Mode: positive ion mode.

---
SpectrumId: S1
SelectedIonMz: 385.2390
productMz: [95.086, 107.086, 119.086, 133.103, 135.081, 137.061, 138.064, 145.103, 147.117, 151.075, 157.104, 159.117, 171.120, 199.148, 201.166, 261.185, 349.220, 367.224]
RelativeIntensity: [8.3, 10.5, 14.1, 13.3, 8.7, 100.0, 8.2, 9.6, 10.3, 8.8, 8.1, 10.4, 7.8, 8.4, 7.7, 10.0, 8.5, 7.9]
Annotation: Tentative formulas, best first: C24H33O4+, score 0.67. If C24H33O4+: fragments: 367.224 C24H31O3+, 349.220 C24H29O2+, 261.185 C17H25O2+, 201.166 C15H21+, 199.148 C15H19+, 159.117 C12H15+, 151.075 C9H11O2+, 147.117 C11H15+, 145.103 C11H13+, 137.061 C8H9O2+, 135.081 C9H11O+, 133.103 C10H13+, 119.086 C9H11+, 107.086 C8H11+, 95.086 C7H11+. tR 4.7 min.

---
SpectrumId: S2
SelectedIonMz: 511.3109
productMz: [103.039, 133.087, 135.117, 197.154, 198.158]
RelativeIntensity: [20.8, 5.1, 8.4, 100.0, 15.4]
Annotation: Ion formula probably C24H47O11+. Class: Carboxylic acids and derivatives. Another ion of the same compound would help confirm this. (p = 0.84). tR 5.2 min.
Assigned peaks: 103.039 C4H7O3+ | 133.087 C6H13O3+ | 135.117 C10H15+ | 197.154 C12H21O2+

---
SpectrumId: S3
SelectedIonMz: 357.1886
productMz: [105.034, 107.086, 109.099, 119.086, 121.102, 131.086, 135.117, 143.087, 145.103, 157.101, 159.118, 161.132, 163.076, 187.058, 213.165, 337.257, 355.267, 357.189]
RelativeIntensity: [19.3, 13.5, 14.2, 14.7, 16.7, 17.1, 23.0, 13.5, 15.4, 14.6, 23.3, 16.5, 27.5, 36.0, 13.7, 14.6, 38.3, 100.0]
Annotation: By mass alone: 121.102 C9H13+. tR 5.0 min.

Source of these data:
Source: Homo sapiens
Instrument: maXis
Preparation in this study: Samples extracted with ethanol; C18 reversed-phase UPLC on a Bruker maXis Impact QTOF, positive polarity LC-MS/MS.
Method: C18 RP-UPLC maXis Impact positive mode
Clinical group: healthy late preterm infant
Material: feces
